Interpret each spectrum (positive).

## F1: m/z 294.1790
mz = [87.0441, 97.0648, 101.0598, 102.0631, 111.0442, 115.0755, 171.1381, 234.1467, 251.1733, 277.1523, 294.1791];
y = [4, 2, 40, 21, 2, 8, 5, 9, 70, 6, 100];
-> Losses from the precursor: HNCO to 251.1733. Small ions: 171.1381 C10H19O2+, 115.0755 C6H11O2+, 101.0598 C5H9O2+, 87.0441 C4H7O2+. RT 6.2 min.

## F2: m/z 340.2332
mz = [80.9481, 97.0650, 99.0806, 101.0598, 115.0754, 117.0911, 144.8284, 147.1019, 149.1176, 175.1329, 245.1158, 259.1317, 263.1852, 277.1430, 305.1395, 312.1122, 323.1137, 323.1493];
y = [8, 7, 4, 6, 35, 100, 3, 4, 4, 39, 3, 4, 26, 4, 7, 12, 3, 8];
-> Small ions: 117.0911 C6H13O2+, 115.0754 C6H11O2+, 101.0598 C5H9O2+, 97.0650 C6H9O+. Formula candidates: C15H34NO7+ (62% of fragment height). RT 6.6 min.

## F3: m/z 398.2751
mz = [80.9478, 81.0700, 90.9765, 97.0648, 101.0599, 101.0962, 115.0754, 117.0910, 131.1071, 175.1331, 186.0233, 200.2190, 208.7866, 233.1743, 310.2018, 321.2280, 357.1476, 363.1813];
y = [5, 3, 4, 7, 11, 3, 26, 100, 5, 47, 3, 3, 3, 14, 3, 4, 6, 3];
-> Ion C18H40NO8+, likely [M+NH4]+ of C18H36O8; structure open. Likely class: Organooxygen compounds. Estimated probability 0.87. RT 7.5 min.
Fragment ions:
- 97.0648 = C6H9O+
- 101.0599 = C5H9O2+
- 115.0754 = C6H11O2+
- 117.0910 = C6H13O2+
- 131.1071 = C7H15O2+
- 175.1331 = C9H19O3+
- 233.1743 = C12H25O4+

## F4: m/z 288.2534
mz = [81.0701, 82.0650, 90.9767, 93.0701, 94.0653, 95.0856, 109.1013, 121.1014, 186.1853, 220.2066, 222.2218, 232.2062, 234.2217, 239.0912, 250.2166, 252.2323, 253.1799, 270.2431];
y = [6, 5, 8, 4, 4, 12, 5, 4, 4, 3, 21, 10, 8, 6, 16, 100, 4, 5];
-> Tentative composition C16H34NO3+. This spectrum alone may not be enough to confirm it. Estimated probability 0.55. RT 7.6 min.
Fragment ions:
- 81.0701 = C6H9+
- 82.0650 = C5H8N+
- 95.0856 = C7H11+
- 109.1013 = C8H13+
- 222.2218 = C15H28N+ (CH6O3 lost)
- 234.2217 = C16H28N+ (3 H2O lost)
- 252.2323 = C16H30NO+ (2 H2O lost)
- 270.2431 = C16H32NO2+ (H2O lost)

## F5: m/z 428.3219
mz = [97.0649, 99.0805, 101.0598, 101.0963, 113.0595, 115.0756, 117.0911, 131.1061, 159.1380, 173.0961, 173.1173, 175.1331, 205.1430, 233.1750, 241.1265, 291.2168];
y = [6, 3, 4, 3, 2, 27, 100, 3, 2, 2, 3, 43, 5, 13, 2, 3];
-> Tentative composition C20H46NO8+. Another ion of the same compound would help confirm this. Estimated probability 0.75. RT 8.0 min.
Fragment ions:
- 97.0649 = C6H9O+
- 115.0756 = C6H11O2+
- 117.0911 = C6H13O2+
- 175.1331 = C9H19O3+
- 205.1430 = C10H21O4+
- 233.1750 = C12H25O4+

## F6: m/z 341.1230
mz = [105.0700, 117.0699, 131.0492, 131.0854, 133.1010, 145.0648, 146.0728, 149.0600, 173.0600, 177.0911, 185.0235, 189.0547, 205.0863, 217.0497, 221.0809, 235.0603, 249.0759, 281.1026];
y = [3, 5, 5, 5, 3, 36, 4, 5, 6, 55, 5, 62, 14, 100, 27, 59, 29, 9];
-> Ion C16H21O8+, likely [M+H]+ of C16H20O8; structure open. Estimated probability 0.96. RT 8.0 min.
Fragment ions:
- 117.0699 = C9H9+
- 131.0492 = C9H7O+
- 131.0854 = C10H11+
- 145.0648 = C10H9O+
- 149.0600 = C9H9O2+
- 173.0600 = C11H9O2+
- 177.0911 = C11H13O2+
- 189.0547 = C11H9O3+
- 205.0863 = C12H13O3+
- 221.0809 = C12H13O4+
- 235.0603 = C12H11O5+
- 249.0759 = C13H13O5+ (C3H8O3 lost)
- 281.1026 = C14H17O6+ (C2H4O2 lost)
Chance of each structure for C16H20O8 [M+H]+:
- 0.12 COC(=O)C1C2C=CC(C1C(=O)OC)C(C(=O)OC)C2C(=O)OC
- 0.88 none of these

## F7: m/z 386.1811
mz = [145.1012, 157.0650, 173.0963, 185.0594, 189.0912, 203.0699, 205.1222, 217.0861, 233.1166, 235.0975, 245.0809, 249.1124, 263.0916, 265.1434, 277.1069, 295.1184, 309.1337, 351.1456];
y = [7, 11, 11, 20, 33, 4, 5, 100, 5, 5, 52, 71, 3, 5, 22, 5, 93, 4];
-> Ion C18H28NO8+, likely [M+NH4]+ of C18H24O8; structure open. Likely class: Carboxylic acids and derivatives. Estimated probability 0.98. RT 8.8 min.
Fragment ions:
- 145.1012 = C11H13+
- 157.0650 = C11H9O+
- 173.0963 = C12H13O+
- 185.0594 = C12H9O2+
- 189.0912 = C12H13O2+
- 205.1222 = C13H17O2+
- 233.1166 = C14H17O3+
- 235.0975 = C13H15O4+
- 249.1124 = C14H17O4+
- 265.1434 = C15H21O4+
- 277.1069 = C15H17O5+
- 295.1184 = C15H19O6+ (C3H9NO2 lost)
- 309.1337 = C16H21O6+ (C2H7NO2 lost)

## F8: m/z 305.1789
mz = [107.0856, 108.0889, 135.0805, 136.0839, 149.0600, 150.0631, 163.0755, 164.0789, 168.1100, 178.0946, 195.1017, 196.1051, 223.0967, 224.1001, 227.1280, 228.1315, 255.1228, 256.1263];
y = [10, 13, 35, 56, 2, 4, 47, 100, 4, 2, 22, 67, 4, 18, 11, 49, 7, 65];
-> The ion is C14H26NO6+. What was isolated is the M+1 isotope of that ion. RT 9.0 min.

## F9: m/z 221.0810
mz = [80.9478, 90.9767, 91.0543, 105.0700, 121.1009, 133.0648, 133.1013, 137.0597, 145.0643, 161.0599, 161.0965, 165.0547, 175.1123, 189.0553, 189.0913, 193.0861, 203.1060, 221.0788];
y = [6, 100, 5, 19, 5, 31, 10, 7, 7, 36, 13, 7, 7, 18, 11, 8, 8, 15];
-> Tentative composition C12H13O4+. Estimated probability 0.72. RT 9.1 min.
Fragment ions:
- 91.0543 = C7H7+
- 105.0700 = C8H9+
- 121.1009 = C9H13+ (C3O4 lost)
- 133.0648 = C9H9O+ (C3H4O3 lost)
- 133.1013 = C10H13+ (C2O4 lost)
- 137.0597 = C8H9O2+ (C4H4O2 lost)
- 145.0643 = C10H9O+ (C2H4O3 lost)
- 161.0599 = C10H9O2+ (C2H4O2 lost)
- 165.0547 = C9H9O3+ (C3H4O lost)
- 189.0553 = C11H9O3+ (CH4O lost)
- 193.0861 = C11H13O3+ (CO lost)
- 221.0788 = precursor

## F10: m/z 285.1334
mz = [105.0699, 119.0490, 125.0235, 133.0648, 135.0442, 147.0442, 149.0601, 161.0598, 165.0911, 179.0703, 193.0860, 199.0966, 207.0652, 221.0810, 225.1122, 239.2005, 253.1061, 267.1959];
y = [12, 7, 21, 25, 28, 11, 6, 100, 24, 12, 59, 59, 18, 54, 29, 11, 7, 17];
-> Tentative composition C14H21O6+. Estimated probability 0.77. RT 9.4 min.
Fragment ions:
- 105.0699 = C8H9+
- 119.0490 = C8H7O+
- 125.0235 = C6H5O3+
- 133.0648 = C9H9O+
- 135.0442 = C8H7O2+
- 147.0442 = C9H7O2+
- 149.0601 = C9H9O2+
- 165.0911 = C10H13O2+
- 179.0703 = C10H11O3+
- 193.0860 = C11H13O3+ (C3H8O3 lost)
- 199.0966 = C10H15O4+ (C4H6O2 lost)
- 207.0652 = C11H11O4+ (C3H10O2 lost)
- 221.0810 = C12H13O4+ (C2H8O2 lost)
- 225.1122 = C12H17O4+ (C2H4O2 lost)

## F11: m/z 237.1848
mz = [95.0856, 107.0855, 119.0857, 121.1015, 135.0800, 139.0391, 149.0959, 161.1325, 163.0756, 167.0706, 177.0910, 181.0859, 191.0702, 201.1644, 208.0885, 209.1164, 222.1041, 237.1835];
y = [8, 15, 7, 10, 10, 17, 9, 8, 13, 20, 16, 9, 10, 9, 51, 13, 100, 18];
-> Tentative composition C15H25O2+. Much of the strong signal is not assigned to this ion. RT 9.8 min.

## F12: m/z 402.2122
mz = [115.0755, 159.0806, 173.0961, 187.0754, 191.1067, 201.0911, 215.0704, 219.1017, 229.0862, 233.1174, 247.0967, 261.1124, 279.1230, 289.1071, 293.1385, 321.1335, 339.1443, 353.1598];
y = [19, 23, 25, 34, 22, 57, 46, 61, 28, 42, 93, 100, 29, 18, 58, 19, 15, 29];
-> Ion C19H32NO8+, likely [M+NH4]+ of C19H28O8; structure open. Estimated probability 0.94. RT 9.8 min.
Fragment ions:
- 115.0755 = C6H11O2+
- 159.0806 = C11H11O+
- 173.0961 = C12H13O+
- 187.0754 = C12H11O2+
- 191.1067 = C12H15O2+
- 201.0911 = C13H13O2+
- 215.0704 = C13H11O3+
- 219.1017 = C13H15O3+
- 289.1071 = C16H17O5+
- 293.1385 = C16H21O5+
- 321.1335 = C17H21O6+ (C2H11NO2 lost)
- 339.1443 = C17H23O7+ (C2H9NO lost)
- 353.1598 = C18H25O7+ (CH7NO lost)

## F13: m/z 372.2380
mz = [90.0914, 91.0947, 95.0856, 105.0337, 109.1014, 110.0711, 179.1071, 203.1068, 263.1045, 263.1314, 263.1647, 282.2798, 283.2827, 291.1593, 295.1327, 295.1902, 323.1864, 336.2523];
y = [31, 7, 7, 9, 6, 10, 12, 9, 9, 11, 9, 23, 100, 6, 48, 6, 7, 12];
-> Tentative composition C19H34NO6+. Another ion of the same compound would help confirm this. Much of the strong signal is not assigned to this ion. RT 9.9 min.

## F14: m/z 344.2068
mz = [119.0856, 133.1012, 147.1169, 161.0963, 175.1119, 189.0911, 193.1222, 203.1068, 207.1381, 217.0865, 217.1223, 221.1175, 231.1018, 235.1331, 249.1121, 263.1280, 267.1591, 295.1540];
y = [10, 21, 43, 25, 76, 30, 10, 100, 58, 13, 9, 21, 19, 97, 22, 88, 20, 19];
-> Ion C17H30NO6+, likely [M+NH4]+ of C17H26O6; structure open. Estimated probability 0.94. RT 10.0 min.
Fragment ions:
- 119.0856 = C9H11+
- 133.1012 = C10H13+
- 147.1169 = C11H15+
- 161.0963 = C11H13O+
- 175.1119 = C12H15O+
- 189.0911 = C12H13O2+
- 193.1222 = C12H17O2+
- 207.1381 = C13H19O2+
- 217.1223 = C14H17O2+
- 231.1018 = C14H15O3+
- 235.1331 = C14H19O3+
- 249.1121 = C14H17O4+ (C3H13NO2 lost)
- 263.1280 = C15H19O4+ (C2H11NO2 lost)
- 267.1591 = C15H23O4+ (C2H7NO2 lost)
- 295.1540 = C16H23O5+ (CH7NO lost)

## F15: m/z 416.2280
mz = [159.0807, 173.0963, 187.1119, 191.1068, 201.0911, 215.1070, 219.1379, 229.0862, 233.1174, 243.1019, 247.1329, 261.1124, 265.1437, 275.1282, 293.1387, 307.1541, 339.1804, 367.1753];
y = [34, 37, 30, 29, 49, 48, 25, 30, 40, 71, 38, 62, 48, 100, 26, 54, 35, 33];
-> Tentative composition C20H34NO8+. Estimated probability 0.60. RT 10.0 min.
Fragment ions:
- 159.0807 = C11H11O+
- 173.0963 = C12H13O+
- 187.1119 = C13H15O+
- 191.1068 = C12H15O2+
- 201.0911 = C13H13O2+
- 215.1070 = C14H15O2+
- 219.1379 = C14H19O2+
- 265.1437 = C15H21O4+
- 307.1541 = C17H23O5+
- 339.1804 = C18H27O6+ (C2H7NO2 lost)
- 367.1753 = C19H27O7+ (CH7NO lost)

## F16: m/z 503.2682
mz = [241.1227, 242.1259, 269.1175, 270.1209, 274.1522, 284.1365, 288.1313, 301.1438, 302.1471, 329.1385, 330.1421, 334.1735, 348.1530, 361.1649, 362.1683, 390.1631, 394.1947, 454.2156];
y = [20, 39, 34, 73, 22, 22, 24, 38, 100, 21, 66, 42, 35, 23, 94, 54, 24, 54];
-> The ion is C24H40NO10+. What was isolated is the M+1 isotope of that ion. RT 10.1 min.

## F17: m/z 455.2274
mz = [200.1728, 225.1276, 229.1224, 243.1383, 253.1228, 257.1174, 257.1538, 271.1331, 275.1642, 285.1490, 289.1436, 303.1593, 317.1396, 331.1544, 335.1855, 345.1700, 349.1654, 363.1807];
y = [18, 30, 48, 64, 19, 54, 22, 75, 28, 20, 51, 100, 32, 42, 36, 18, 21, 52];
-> Losses from the precursor: C6H12O6 to 275.1642. RT 10.1 min.

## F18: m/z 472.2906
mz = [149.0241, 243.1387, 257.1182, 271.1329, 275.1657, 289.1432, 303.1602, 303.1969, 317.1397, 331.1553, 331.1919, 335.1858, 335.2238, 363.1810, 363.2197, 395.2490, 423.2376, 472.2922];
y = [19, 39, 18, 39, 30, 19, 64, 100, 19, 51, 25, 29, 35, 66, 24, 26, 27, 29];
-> Unknown. RT 10.2 min.

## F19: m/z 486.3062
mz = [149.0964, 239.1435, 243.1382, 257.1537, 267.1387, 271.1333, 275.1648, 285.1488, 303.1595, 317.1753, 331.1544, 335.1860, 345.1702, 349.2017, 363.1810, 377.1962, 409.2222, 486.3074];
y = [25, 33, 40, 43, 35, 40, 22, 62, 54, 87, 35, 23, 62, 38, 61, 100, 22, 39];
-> Tentative composition C25H44NO8+. A better scan would help confirm this. Much of the strong signal is not assigned to this ion. RT 10.5 min.

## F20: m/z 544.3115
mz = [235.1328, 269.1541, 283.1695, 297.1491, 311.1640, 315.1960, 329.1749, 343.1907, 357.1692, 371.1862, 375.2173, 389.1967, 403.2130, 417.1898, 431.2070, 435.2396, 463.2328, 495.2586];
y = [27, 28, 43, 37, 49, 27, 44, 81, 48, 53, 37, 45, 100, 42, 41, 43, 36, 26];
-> Not annotated. RT 10.5 min.

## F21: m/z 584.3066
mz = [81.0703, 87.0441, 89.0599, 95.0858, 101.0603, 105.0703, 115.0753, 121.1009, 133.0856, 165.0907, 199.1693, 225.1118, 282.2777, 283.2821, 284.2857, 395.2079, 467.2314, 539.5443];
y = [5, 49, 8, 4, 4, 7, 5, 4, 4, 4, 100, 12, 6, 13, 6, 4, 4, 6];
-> Formula candidates: C29H46NO11+ (72% of fragment height). Under C29H46NO11+: assigned ions: 395.2079 C21H31O7+, 225.1118 C12H17O4+, 199.1693 C12H23O2+, 121.1009 C9H13+, 115.0753 C6H11O2+, 105.0703 C8H9+, 95.0858 C7H11+, 89.0599 C4H9O2+, 87.0441 C4H7O2+, 81.0703 C6H9+. RT 10.5 min.

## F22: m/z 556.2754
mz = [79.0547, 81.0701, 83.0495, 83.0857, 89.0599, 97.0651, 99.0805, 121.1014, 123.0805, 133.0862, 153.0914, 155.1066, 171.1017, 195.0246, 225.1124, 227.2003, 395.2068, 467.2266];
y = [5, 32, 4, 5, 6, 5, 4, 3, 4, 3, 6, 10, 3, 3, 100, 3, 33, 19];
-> Ion C27H42NO11+, likely [M+NH4]+ of C27H38O11; structure open. Likely class: Carboxylic acids and derivatives. Estimated probability 0.82. RT 10.5 min.
Fragment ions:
- 79.0547 = C6H7+
- 81.0701 = C6H9+
- 83.0857 = C6H11+
- 89.0599 = C4H9O2+
- 97.0651 = C6H9O+
- 123.0805 = C8H11O+
- 153.0914 = C9H13O2+
- 155.1066 = C9H15O2+
- 225.1124 = C12H17O4+
- 395.2068 = C21H31O7+
Chance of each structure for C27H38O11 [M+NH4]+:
- 0.46 C=CC(=O)OCC(CC)(COCCC(=O)OCC(CC)(COC(=O)C=C)COC(=O)C=C)COC(=O)C=C
- 0.04 C=CC(=O)OCCC(=O)OCC(CC)(COCC(CC)(COC(=O)C=C)COC(=O)C=C)COC(=O)C=C (in silico)
- 0.50 none of these

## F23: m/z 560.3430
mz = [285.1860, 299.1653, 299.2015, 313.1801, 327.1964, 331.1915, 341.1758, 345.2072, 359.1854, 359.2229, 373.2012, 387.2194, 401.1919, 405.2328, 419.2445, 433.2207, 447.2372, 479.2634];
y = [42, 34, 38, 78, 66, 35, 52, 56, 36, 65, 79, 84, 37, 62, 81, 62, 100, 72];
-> Unknown. RT 10.6 min.

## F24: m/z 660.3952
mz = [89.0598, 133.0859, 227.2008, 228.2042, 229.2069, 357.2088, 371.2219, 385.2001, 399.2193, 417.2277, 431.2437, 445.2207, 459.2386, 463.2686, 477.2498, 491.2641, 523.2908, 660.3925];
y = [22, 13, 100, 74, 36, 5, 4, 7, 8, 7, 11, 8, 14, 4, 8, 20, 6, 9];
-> Tentative composition C33H58NO12+. This spectrum alone may not be enough to confirm it. Much of the strong signal is not assigned to this ion. RT 10.7 min.

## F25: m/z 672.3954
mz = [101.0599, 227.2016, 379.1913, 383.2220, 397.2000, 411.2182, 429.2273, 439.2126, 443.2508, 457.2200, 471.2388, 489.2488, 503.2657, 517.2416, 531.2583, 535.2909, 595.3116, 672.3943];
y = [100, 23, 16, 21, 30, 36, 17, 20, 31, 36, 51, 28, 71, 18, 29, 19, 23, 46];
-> Small ions: 101.0599 C5H9O2+. RT 10.7 min.

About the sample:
Source given for the study: environmental samples
Mass spectrometer: Q Exactive
Study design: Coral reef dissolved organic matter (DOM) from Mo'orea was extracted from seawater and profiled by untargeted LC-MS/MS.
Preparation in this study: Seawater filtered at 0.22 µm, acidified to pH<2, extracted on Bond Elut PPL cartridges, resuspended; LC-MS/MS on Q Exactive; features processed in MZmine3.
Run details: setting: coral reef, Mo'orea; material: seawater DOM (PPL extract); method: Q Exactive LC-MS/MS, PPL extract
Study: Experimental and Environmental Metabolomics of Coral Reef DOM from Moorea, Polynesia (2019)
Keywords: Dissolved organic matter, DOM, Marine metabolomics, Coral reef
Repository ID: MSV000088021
